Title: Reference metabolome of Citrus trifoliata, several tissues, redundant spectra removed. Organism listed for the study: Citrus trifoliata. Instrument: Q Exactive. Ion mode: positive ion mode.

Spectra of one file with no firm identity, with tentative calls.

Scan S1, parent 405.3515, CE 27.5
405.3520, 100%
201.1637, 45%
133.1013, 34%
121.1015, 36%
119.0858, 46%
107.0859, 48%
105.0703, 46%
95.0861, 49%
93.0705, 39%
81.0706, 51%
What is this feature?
Best ion formula, uncertain: C30H45+. (p = 0.89).
Annotated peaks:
- 405.3520 precursor
- 201.1637 C15H21+
- 133.1013 C10H13+
- 121.1015 C9H13+
- 119.0858 C9H11+
- 107.0859 C8H11+
- 105.0703 C8H9+
- 95.0861 C7H11+
- 93.0705 C7H9+
- 81.0706 C6H9+

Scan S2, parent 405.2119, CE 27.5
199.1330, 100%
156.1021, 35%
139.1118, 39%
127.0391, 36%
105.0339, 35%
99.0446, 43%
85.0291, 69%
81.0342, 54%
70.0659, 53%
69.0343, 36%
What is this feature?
By mass alone: 156.1021 C8H14NO2+, 139.1118 C9H15O+, 127.0391 C6H7O3+, 99.0446 C5H7O2+. No confident formula. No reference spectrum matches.

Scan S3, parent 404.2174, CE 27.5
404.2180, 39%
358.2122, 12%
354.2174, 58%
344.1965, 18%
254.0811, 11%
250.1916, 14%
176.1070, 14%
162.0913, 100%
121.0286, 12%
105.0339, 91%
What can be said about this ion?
Best ion formula, uncertain: C21H30N3O5+. (p = 0.83).
Annotated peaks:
- 404.2180 precursor
- 358.2122 C20H28N3O3+ (loss of CH2O2)
- 344.1965 C19H26N3O3+ (loss of C2H4O2)
- 250.1916 C14H24N3O+
- 176.1070 C11H14NO+
- 162.0913 C10H12NO+
- 121.0286 C7H5O2+
- 105.0339 C7H5O+

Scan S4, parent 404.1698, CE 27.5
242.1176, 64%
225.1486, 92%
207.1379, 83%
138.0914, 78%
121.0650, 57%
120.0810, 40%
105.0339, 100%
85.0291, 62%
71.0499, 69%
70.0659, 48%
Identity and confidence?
Best ion formula, uncertain: C21H26NO7+. (p = 0.80).
Annotated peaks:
- 242.1176 C15H16NO2+
- 225.1486 C13H21O3+
- 207.1379 C13H19O2+
- 138.0914 C8H12NO+
- 121.0650 C8H9O+
- 120.0810 C8H10N+
- 105.0339 C7H5O+
- 85.0291 C4H5O2+
- 71.0499 C4H7O+
- 70.0659 C4H8N+

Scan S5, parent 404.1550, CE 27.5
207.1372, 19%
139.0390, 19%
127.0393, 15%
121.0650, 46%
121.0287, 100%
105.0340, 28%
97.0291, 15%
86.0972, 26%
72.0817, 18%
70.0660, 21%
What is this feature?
Best ion formula, uncertain: C17H26NO10+. (p = 0.84).
Annotated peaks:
- 139.0390 C7H7O3+
- 127.0393 C6H7O3+
- 121.0650 C8H9O+
- 121.0287 C7H5O2+
- 105.0340 C7H5O+
- 97.0291 C5H5O2+

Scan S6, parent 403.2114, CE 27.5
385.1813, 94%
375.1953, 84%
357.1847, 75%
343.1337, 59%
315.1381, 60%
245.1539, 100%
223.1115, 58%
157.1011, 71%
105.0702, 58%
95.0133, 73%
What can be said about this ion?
Ion C23H31O6+, likely [M+H]+ of C23H30O6; structure open. (p = 0.71).
Annotated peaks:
- 315.1381 C22H19O2+ (loss of CH12O4)
- 245.1539 C16H21O2+
- 223.1115 C16H15O+
- 157.1011 C12H13+
- 105.0702 C8H9+
- 95.0133 C5H3O2+

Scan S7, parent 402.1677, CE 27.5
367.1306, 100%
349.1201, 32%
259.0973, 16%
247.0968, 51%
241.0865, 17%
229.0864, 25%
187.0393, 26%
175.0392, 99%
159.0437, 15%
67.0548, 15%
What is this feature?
Best ion formula, uncertain: C19H29ClNO6+. (p = 0.57).
Annotated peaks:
- 367.1306 C19H24ClO5+ (loss of H2O + NH3)
- 349.1201 C19H22ClO4+ (loss of 2 H2O + NH3)
- 259.0973 C12H18ClNO3+•
- 241.0865 C12H16ClNO2+•
- 229.0864 C11H16ClNO2+•
- 187.0393 C11H7O3+
- 175.0392 C10H7O3+
- 159.0437 C10H7O2+
- 67.0548 C5H7+

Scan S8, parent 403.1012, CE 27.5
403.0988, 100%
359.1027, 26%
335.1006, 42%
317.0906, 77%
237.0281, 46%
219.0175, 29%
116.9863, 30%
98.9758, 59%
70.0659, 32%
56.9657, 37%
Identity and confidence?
Likely calcium adduct ion: CaC14H23N2O9+. (p = 0.55)

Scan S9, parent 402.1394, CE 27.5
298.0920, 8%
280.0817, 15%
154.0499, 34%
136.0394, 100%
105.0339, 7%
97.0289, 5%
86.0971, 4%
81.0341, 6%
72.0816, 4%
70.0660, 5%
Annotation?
Ion C17H24NO10+, likely [M+H]+ of C17H23NO10; structure open. (p = 0.74).
Annotated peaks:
- 298.0920 C13H16NO7+
- 280.0817 C13H14NO6+
- 154.0499 C7H8NO3+
- 136.0394 C7H6NO2+
- 105.0339 C7H5O+
- 97.0289 C5H5O2+
- 86.0971 C5H12N+
- 81.0341 C5H5O+
- 72.0816 C4H10N+
- 70.0660 C4H8N+
Ranked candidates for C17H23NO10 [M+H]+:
- 0.16 CC(C)(OC1OC(COC(=O)c2cc(N)ccc2O)C(O)C(O)C1O)C(=O)O (in silico)
- 0.03 CC(CC(=O)O)OC1OC(COC(=O)c2cc(N)ccc2O)C(O)C(O)C1O (in silico)
- 0.81 none of these

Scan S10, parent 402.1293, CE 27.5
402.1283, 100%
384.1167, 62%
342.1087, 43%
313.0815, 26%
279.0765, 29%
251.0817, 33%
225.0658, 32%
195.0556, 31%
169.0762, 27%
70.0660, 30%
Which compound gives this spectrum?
Ion C19H20N3O7+, likely [M+H]+ of C19H19N3O7; structure open. Likely class: Harmala alkaloids. (p = 0.89).
Annotated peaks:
- 402.1283 precursor
- 342.1087 C17H16N3O5+ (loss of C2H4O2)
- 313.0815 C16H13N2O5+ (loss of C3H7NO2)
- 279.0765 C16H11N2O3+
- 251.0817 C15H11N2O2+
- 225.0658 C13H9N2O2+
- 195.0556 C12H7N2O+
- 169.0762 C11H9N2+
- 70.0660 C4H8N+

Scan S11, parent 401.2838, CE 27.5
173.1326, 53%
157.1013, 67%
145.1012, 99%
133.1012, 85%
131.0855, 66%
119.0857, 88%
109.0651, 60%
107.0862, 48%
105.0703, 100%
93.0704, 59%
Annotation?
Tentative formulas, best first: C29H37O+, score 0.82. If C29H37O+: peaks explained: 173.1326 C13H17+, 157.1013 C12H13+, 145.1012 C11H13+, 133.1012 C10H13+, 131.0855 C10H11+, 119.0857 C9H11+, 109.0651 C7H9O+, 107.0862 C8H11+, 105.0703 C8H9+, 93.0704 C7H9+. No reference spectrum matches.

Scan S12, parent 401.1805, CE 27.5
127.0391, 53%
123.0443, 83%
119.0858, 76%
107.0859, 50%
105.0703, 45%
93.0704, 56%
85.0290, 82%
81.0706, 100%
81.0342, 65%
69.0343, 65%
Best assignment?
Ion C19H29O9+, likely [M+H]+ of C19H28O9; structure open. (p = 0.86).
Annotated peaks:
- 127.0391 C6H7O3+
- 123.0443 C7H7O2+
- 119.0858 C9H11+
- 107.0859 C8H11+
- 105.0703 C8H9+
- 93.0704 C7H9+
- 85.0290 C4H5O2+
- 81.0706 C6H9+
- 81.0342 C5H5O+
- 69.0343 C4H5O+

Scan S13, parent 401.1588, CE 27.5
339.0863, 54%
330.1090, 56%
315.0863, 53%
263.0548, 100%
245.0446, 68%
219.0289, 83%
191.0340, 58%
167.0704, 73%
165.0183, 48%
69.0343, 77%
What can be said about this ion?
Ion C22H25O7+, likely [M+H]+ of C22H24O7; structure open. (p = 0.71).
Annotated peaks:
- 339.0863 C19H15O6+ (loss of C3H10O)
- 315.0863 C17H15O6+ (loss of C5H10O)
- 263.0548 C13H11O6+
- 245.0446 C13H9O5+
- 219.0289 C11H7O5+
- 191.0340 C10H7O4+
- 167.0704 C9H11O3+
- 165.0183 C8H5O4+
- 69.0343 C4H5O+

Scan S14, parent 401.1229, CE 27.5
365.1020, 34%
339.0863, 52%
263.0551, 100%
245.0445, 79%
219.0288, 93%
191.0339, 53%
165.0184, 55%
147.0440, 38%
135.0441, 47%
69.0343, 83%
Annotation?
Ion C21H21O8+, likely [M+H]+ of C21H20O8; structure open. (p = 0.78).
Annotated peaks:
- 365.1020 C21H17O6+ (loss of 2 H2O)
- 339.0863 C19H15O6+ (loss of C2H6O2)
- 263.0551 C13H11O6+
- 245.0445 C13H9O5+
- 219.0288 C11H7O5+
- 191.0339 C10H7O4+
- 165.0184 C8H5O4+
- 147.0440 C9H7O2+
- 135.0441 C8H7O2+
- 69.0343 C4H5O+
Ranked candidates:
- 0.05 CC1OC(c2c(O)cc(O)c3c2OC(c2ccc(O)cc2)CC3=O)C(O)C(O)C1O as [M+H-H2O]+
- 0.04 O=C1CC(c2ccc(O)cc2)Oc2c1c(O)cc1c2C2OC(CO)C(O)CC2O1 as [M+H]+
- 0.03 O=C1CC(c2ccc(O)cc2)Oc2cc3c(c(O)c21)C1OC(CO)C(O)CC1O3 as [M+H]+
- 0.03 CC1OC(c2c(O)cc3c(c2O)C(=O)CC(c2ccc(O)cc2)O3)C(O)C(O)C1O as [M+H-H2O]+
- 0.85 none of these

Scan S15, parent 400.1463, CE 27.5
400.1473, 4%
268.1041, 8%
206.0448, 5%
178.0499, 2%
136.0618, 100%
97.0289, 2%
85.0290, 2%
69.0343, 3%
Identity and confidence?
[M+H]+ of C15H21N5O8; a weak lead is Nc1ncnc2c1ncn2C1OC(COC2OC(CO)C(O)C2O)C(O)C1O or something close to it. (p = 0.51).
Annotated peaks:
- 400.1473 precursor
- 268.1041 C10H14N5O4+
- 206.0448 C10H8NO4+
- 136.0618 C5H6N5+
Ranked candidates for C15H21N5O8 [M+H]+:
- 0.34 Nc1ncnc2c1ncn2C1OC(COC2OC(CO)C(O)C2O)C(O)C1O
- 0.18 Nc1ncnc2c1ncn2C1OC(CO)C(OC2OC(CO)C(O)C2O)C1O
- 0.11 Nc1ncnc2c1ncn2C1OC(CO)C(O)C1OC1OC(CO)C(O)C1O
- 0.04 Nc1ncnc2c1ncn2C1OC(COC2OCC(O)C(O)C2O)C(O)C1O
- 0.04 OCC1OC(Nc2ncnc3c2ncn3C2OC(CO)C(O)C2O)C(O)C1O
- 0.29 none of these

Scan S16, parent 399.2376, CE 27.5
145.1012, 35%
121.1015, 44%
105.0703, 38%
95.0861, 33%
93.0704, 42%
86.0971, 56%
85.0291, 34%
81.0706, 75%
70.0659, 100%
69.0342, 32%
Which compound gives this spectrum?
By mass alone: 145.1012 C11H13+, 121.1015 C9H13+, 105.0703 C8H9+, 95.0861 C7H11+, 93.0704 C7H9+. No confident formula. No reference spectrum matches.

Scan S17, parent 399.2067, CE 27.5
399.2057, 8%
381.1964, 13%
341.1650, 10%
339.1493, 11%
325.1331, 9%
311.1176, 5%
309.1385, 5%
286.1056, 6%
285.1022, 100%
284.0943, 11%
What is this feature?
Best ion formula, uncertain: C26H27N2O2+. (p = 0.59).
Annotated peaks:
- 399.2057 precursor
- 381.1964 C26H25N2O+ (loss of H2O)
- 341.1650 C23H21N2O+ (loss of C3H6O)
- 339.1493 C23H19N2O+ (loss of C3H8O)
- 325.1331 C22H17N2O+ (loss of C4H10O)
- 311.1176 C21H15N2O+ (loss of C5H12O)
- 309.1385 C22H17N2+ (loss of C4H10O2)
- 285.1022 C19H13N2O+
- 284.0943 C19H12N2O+•

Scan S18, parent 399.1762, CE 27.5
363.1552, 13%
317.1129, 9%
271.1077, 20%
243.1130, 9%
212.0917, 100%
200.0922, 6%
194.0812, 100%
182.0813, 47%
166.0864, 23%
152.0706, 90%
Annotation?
Best ion formula, uncertain: C18H27N2O8+. (p = 0.84).
Annotated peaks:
- 363.1552 C18H23N2O6+ (loss of 2 H2O)
- 317.1129 C16H17N2O5+ (loss of C2H10O3)
- 271.1077 C15H15N2O3+
- 212.0917 C10H14NO4+
- 200.0922 C9H14NO4+
- 194.0812 C10H12NO3+
- 182.0813 C9H12NO3+
- 166.0864 C9H12NO2+
- 152.0706 C8H10NO2+

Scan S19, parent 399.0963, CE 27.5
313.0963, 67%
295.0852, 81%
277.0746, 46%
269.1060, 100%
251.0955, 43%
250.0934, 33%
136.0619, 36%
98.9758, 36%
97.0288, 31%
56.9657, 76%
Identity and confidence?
Precursor loses C3H2O3 to 313.0963. By mass alone: 136.0619 C5H6N5+, 97.0288 C5H5O2+. Possible markers: 136.0619 (protonated adenine). No confident formula. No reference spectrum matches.

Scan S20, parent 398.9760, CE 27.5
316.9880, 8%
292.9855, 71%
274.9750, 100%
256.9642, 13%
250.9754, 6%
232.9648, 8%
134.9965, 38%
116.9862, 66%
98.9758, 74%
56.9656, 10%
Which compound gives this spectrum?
Likely inorganic or metal-containing ion. (p = 0.80)

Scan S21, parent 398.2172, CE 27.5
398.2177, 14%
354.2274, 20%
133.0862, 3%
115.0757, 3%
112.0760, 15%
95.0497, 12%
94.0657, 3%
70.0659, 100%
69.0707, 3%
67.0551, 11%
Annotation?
Best ion formula, uncertain: C20H32NO7+. (p = 0.81).
Annotated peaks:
- 398.2177 precursor
- 354.2274 C19H32NO5+ (loss of CO2)
- 112.0760 C6H10NO+
- 95.0497 C6H7O+
- 70.0659 C4H8N+
- 67.0551 C5H7+

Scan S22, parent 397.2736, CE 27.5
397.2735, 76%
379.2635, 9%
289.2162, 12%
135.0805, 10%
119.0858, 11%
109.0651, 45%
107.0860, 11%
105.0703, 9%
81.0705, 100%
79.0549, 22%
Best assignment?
Ion C26H37O3+, likely [M+H]+ of C26H36O3; structure open. Likely class: Steroids and steroid derivatives. (p = 0.82).
Annotated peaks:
- 397.2735 precursor
- 379.2635 C26H35O2+ (loss of H2O)
- 289.2162 C19H29O2+
- 135.0805 C9H11O+
- 119.0858 C9H11+
- 109.0651 C7H9O+
- 107.0860 C8H11+
- 105.0703 C8H9+
- 81.0705 C6H9+
- 79.0549 C6H7+

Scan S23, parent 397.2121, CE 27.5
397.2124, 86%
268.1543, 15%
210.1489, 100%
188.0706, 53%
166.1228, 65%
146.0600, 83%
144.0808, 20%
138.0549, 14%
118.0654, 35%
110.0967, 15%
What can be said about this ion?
Ion C23H29N2O4+, likely [M+H]+ of C23H28N2O4; structure open. (p = 0.84).
Annotated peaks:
- 397.2124 precursor
- 268.1543 C14H22NO4+
- 210.1489 C12H20NO2+
- 188.0706 C11H10NO2+
- 166.1228 C10H16NO+
- 146.0600 C9H8NO+
- 144.0808 C10H10N+
- 138.0549 C7H8NO2+
- 118.0654 C8H8N+
- 110.0967 C7H12N+

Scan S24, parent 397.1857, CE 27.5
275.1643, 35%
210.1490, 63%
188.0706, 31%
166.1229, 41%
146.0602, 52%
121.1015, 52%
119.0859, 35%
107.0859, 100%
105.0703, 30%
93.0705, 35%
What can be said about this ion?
Ion C20H29O8+, likely [M+H]+ of C20H28O8; structure open. (p = 0.75).
Annotated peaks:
- 275.1643 C17H23O3+
- 121.1015 C9H13+
- 119.0859 C9H11+
- 107.0859 C8H11+
- 105.0703 C8H9+
- 93.0705 C7H9+

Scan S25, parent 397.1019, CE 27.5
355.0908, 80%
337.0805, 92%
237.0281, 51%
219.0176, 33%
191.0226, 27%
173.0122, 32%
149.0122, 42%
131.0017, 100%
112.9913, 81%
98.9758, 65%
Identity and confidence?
Likely calcium adduct ion: CaC13H25O11+. (p = 0.87)

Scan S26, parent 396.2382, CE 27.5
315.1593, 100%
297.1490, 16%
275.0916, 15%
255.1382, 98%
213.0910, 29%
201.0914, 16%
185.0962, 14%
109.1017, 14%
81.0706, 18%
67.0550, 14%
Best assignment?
Best ion formula, uncertain: C21H34NO6+. (p = 0.61).
Annotated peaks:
- 315.1593 C19H23O4+ (loss of C2H11NO2)
- 297.1490 C19H21O3+ (loss of C2H13NO3)
- 213.0910 C14H13O2+
- 201.0914 C13H13O2+
- 185.0962 C13H13O+
- 109.1017 C8H13+
- 81.0706 C6H9+
- 67.0550 C5H7+

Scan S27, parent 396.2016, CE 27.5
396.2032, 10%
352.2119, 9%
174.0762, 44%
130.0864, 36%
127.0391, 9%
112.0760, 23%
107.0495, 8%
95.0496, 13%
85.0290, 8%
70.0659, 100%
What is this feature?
Ion C20H30NO7+, likely [M+H]+ of C20H29NO7; structure open. (p = 0.84).
Annotated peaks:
- 396.2032 precursor
- 352.2119 C19H30NO5+ (loss of CO2)
- 174.0762 C7H12NO4+
- 130.0864 C6H12NO2+
- 127.0391 C6H7O3+
- 112.0760 C6H10NO+
- 107.0495 C7H7O+
- 95.0496 C6H7O+
- 85.0290 C4H5O2+
- 70.0659 C4H8N+

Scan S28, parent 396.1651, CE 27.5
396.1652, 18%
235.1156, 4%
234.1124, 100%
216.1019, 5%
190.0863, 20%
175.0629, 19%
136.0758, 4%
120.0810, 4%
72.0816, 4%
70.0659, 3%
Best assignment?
Ion C19H26NO8+, likely [M+H]+ of C19H25NO8; structure open. (p = 0.88).
Annotated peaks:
- 396.1652 precursor
- 234.1124 C13H16NO3+
- 216.1019 C13H14NO2+
- 190.0863 C11H12NO2+
- 175.0629 C10H9NO2+•
Ranked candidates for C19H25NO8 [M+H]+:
- 0.12 CC(O)Cc1cc(=O)c2cc(OC3OC(CO)C(O)C(O)C3O)ccc2n1C (in silico)
- 0.88 none of these

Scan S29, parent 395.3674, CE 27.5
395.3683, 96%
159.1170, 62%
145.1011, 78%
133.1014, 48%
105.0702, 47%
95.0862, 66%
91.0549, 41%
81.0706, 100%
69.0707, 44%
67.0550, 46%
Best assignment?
Ion C29H47+, likely [M+H-2H2O]+ of C29H50O2; structure open. (p = 0.85).
Annotated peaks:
- 395.3683 precursor
- 159.1170 C12H15+
- 145.1011 C11H13+
- 133.1014 C10H13+
- 105.0702 C8H9+
- 95.0862 C7H11+
- 91.0549 C7H7+
- 81.0706 C6H9+
- 69.0707 C5H9+
- 67.0550 C5H7+

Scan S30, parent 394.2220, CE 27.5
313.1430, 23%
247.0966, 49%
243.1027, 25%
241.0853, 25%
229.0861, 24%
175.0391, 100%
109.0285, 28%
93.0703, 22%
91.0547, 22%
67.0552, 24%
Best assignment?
Best ion formula, uncertain: C21H32NO6+. (p = 0.85).
Annotated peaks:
- 313.1430 C19H21O4+ (loss of C2H11NO2)
- 247.0966 C14H15O4+
- 175.0391 C10H7O3+
- 109.0285 C6H5O2+
- 93.0703 C7H9+
- 91.0547 C7H7+
- 67.0552 C5H7+

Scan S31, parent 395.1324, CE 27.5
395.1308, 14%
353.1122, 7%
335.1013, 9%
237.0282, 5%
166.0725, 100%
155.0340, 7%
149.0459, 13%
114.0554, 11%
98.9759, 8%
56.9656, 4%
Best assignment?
By mass alone: 166.0725 C6H8N5O+, 155.0340 C7H7O4+, 149.0459 C6H5N4O+, 114.0554 C5H8NO2+. No confident formula. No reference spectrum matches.

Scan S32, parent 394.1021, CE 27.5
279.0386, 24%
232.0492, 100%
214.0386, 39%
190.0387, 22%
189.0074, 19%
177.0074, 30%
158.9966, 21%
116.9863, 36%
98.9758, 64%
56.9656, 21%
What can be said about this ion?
Precursor loses C6H10O5 to 232.0492, C6H12O6 to 214.0386. No confident formula. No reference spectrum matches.

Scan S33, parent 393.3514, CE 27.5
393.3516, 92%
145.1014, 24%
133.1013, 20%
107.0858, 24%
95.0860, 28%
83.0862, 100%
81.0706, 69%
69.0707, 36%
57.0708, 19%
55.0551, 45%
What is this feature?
Best ion formula, uncertain: C29H45+. (p = 0.83).
Annotated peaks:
- 393.3516 precursor
- 145.1014 C11H13+
- 133.1013 C10H13+
- 107.0858 C8H11+
- 95.0860 C7H11+
- 83.0862 C6H11+
- 81.0706 C6H9+
- 69.0707 C5H9+
- 57.0708 C4H9+
- 55.0551 C4H7+
Ranked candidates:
- 0.08 7alpha-Hydroxystigmasterol, CCC(C=CC(C)C1CCC2C3C(O)C=C4CC(O)CCC4(C)C3CCC12C)C(C)C as [M+H-2H2O]+
- 0.05 CCC(C=CC(C)C1CCC2C3C=CC4=CC=CCC4(C)C3CCC12C)C(C)C as [M+H]+
- 0.05 CCC(C=CC(C)C1CCC2C3CC=C4CC(O)CC(O)C4(C)C3CCC12C)C(C)C as [M+H-2H2O]+
- 0.82 none of these

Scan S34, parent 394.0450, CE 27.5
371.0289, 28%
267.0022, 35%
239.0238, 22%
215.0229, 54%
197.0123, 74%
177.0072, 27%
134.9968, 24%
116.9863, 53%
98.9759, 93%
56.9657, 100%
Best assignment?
No confident formula. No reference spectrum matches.
